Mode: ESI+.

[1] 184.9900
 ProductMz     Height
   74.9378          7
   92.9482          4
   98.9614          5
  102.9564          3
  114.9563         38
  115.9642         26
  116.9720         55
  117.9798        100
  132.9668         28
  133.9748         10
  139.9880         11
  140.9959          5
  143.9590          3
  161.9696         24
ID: Likely inorganic or metal-containing ion. Retention 360 s.

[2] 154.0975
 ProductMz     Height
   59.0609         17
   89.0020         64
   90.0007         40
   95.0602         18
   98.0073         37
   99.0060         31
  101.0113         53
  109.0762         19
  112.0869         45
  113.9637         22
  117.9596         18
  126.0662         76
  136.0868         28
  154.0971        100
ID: Likely formula C7H11N3O ([M+H]+, ion C7H12N3O+). Retention 352 s.

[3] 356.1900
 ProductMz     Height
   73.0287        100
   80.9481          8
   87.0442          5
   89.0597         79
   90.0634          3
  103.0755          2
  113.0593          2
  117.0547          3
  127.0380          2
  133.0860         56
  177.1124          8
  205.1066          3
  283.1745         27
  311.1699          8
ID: Likely formula C14H26O9 ([M+NH4]+, ion C14H30NO9+). Retention 353 s.
Ranked candidates for C14H26O9 [M+NH4]+: 34% O=C(O)CCOCCOCCOCCOCCOCCC(=O)O; 6% O=COCCOCCOCCOCCOCCOCCOC=O (in silico); 60% none of these
Fragment ions: 311.1699 = C13H27O8+ (CH3NO lost); 283.1745 = C12H27O7+ (C2H3NO2 lost); 177.1124 = C8H17O4+; 133.0860 = C6H13O3+; 89.0597 = C4H9O2+; 87.0442 = C4H7O2+; 73.0287 = C3H5O2+

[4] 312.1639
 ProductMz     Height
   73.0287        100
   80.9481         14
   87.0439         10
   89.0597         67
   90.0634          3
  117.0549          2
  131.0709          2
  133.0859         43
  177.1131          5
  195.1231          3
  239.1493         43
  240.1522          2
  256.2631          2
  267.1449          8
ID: Likely formula C12H22O8 ([M+NH4]+, ion C12H26NO8+). Class: Carboxylic acids and derivatives. Retention 350 s.
Ranked candidates for C12H22O8 [M+NH4]+: 18% O=COCCOCCOCCOCCOCCOC=O (in silico); 82% none of these
Fragment ions: 267.1449 = C11H23O7+ (CH3NO lost); 239.1493 = C10H23O6+ (C2H3NO2 lost); 177.1131 = C8H17O4+; 133.0859 = C6H13O3+; 89.0597 = C4H9O2+; 87.0439 = C4H7O2+; 73.0287 = C3H5O2+

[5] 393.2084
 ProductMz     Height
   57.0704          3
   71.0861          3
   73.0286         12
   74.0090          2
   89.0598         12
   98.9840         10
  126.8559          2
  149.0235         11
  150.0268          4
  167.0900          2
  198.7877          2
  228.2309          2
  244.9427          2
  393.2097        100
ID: Tentatively Octaethylene glycol, OCCOCCOCCOCCOCCOCCOCCOCCO (C16H34O9, [M+Na]+). Another ion of the same compound would help confirm this. Retention 359 s.
Fragment ions: 393.2097 = precursor; 149.0235 = C8H5O3+; 89.0598 = C4H9O2+; 73.0286 = C3H5O2+; 71.0861 = C5H11+; 57.0704 = C4H9+

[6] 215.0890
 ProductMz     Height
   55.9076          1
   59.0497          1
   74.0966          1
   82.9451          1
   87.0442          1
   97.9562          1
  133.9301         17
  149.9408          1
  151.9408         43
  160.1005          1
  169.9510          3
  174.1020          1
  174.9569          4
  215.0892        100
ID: Likely inorganic or metal-containing ion. Retention 355 s.

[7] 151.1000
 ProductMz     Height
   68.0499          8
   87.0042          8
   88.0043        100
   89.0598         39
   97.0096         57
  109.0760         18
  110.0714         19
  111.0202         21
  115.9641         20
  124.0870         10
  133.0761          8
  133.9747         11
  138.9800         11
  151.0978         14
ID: Small ions: 68.0499 C4H6N+. Formula: undetermined. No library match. Retention 354 s.

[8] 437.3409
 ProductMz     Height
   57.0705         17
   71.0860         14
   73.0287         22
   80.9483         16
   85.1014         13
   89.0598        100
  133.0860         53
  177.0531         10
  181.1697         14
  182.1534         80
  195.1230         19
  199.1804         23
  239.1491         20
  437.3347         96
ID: Best ion formula, uncertain: C30H45O2+. A better scan would help confirm this. Retention 357 s.

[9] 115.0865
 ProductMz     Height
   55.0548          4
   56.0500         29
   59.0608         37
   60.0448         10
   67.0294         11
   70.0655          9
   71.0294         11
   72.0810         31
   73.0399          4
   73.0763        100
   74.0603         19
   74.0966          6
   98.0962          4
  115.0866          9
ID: Likely formula C5H10N2O ([M+H]+, ion C5H11N2O+). Retention 353 s.
Ranked candidates for C5H10N2O [M+H]+: 6% N-(1-aminopropylidene)acetamide, CCC(N)=NC(C)=O; 5% N-ethanimidoyl-N-methylacetamide, CC(=N)N(C)C(C)=O; 89% none of these
Fragment ions: 115.0866 = precursor; 74.0603 = C3H8NO+ (C2H3N lost); 73.0763 = C3H9N2+ (C2H2O lost); 73.0399 = C2H5N2O+ (C3H6 lost); 72.0810 = C4H10N+ (HNCO lost); 70.0655 = C4H8N+ (CH3NO lost); 67.0294 = C3H3N2+ (C2H8O lost); 60.0448 = C2H6NO+ (C3H5N lost); 59.0608 = C2H7N2+ (C3H4O lost); 56.0500 = C3H6N+ (C2H5NO lost); 55.0548 = C4H7+ (CH4N2O lost)

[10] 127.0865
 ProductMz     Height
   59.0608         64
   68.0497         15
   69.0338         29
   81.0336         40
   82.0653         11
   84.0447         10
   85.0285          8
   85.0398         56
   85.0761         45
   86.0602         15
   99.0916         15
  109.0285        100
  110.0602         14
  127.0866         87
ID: Likely formula C6H10N2O ([M+H]+, ion C6H11N2O+). Retention 350 s.
Ranked candidates for C6H10N2O [M+H]+: 51% 2,4-dimethyl-4,5-dihydro-1H-pyrimidin-6-one, CC1=NC(C)CC(=O)N1; 12% 2,5-dimethyl-4,5-dihydro-1H-pyrimidin-6-one, CC1=NCC(C)C(=O)N1; 5% 2-methyl-1,4,5,6-tetrahydro-1,3-diazepin-7-one, CC1=NCCCC(=O)N1; 32% none of these
Fragment ions: 127.0866 = precursor; 110.0602 = C6H8NO+ (NH3 lost); 99.0916 = C5H11N2+ (CO lost); 86.0602 = C4H8NO+ (C2H3N lost); 85.0761 = C4H9N2+ (C2H2O lost); 85.0398 = C3H5N2O+ (C3H6 lost); 84.0447 = C4H6NO+ (C2H5N lost); 82.0653 = C5H8N+ (CH3NO lost); 81.0336 = C5H5O+ (CH6N2 lost); 69.0338 = C4H5O+ (C2H6N2 lost); 68.0497 = C4H6N+ (C2H5NO lost); 59.0608 = C2H7N2+ (C4H4O lost)

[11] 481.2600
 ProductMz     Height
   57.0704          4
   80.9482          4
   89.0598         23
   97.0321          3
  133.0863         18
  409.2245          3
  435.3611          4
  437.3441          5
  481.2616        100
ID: Tentatively decaethylene glycol, OCCOCCOCCOCCOCCOCCOCCOCCOCCOCCO (C20H42O11, [M+Na]+). Another ion of the same compound would help confirm this. Retention 356 s.
Fragment ions: 481.2616 = precursor; 133.0863 = C6H13O3+; 89.0598 = C4H9O2+; 57.0704 = C4H9+

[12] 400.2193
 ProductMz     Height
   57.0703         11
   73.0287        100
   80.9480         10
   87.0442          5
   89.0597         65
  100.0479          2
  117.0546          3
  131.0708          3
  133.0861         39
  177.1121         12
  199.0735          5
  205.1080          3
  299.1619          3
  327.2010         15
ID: Best ion formula, uncertain: C16H34NO10+. Retention 354 s.
Ranked candidates for C16H30O10 [M+NH4]+: 38% O=C(O)CCOCCOCCOCCOCCOCCOCCC(=O)O; 3% O=COCCOCCOCCOCCOCCOCCOCCOC=O (in silico); 59% none of these
Fragment ions: 327.2010 = C14H31O8+ (C2H3NO2 lost); 177.1121 = C8H17O4+; 133.0861 = C6H13O3+; 89.0597 = C4H9O2+; 87.0442 = C4H7O2+; 73.0287 = C3H5O2+; 57.0703 = C4H9+

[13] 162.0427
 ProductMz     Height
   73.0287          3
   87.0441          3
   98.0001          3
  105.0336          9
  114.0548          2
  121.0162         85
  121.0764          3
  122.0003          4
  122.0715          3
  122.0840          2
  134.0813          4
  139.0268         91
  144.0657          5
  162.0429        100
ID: Probably not a sample metabolite as such: calcium adduct ion, CaC2H10N4O2+. Retention 360 s.

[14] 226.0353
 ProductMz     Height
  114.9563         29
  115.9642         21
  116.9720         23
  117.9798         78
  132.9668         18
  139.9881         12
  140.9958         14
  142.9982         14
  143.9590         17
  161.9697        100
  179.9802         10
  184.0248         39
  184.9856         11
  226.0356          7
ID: Likely inorganic or metal-containing ion. Retention 360 s.

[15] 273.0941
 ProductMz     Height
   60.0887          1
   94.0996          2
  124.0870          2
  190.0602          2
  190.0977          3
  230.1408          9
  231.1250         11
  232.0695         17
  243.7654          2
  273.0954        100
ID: Ion formula C10H18NaO7+; adduct and structure open. Another ion of the same compound would help confirm this. Retention 358 s.

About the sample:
Source given for the study: environmental samples
Acquired on: Q Exactive
Preparation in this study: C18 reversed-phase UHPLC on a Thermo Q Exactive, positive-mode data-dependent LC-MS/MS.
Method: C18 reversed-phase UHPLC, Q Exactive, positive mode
Data set: EMP 500 Metabolomics
